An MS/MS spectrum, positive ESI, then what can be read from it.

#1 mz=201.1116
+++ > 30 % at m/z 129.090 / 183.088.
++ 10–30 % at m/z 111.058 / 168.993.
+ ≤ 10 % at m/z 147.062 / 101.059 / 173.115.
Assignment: Ion formula probably C10H17O4+. A better scan would help confirm this. Some main peaks are unassigned, so the spectrum may be mixed. Observed at 1.2 min.

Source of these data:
Source: Homo sapiens
Acquired on: LTQ Orbitrap Velos (Thermo Scientific)
Preparation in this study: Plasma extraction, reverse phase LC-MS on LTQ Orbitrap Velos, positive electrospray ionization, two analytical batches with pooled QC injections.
Material: maternal plasma
Project: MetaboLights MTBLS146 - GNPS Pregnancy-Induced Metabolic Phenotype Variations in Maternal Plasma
Tags: Homo sapiens
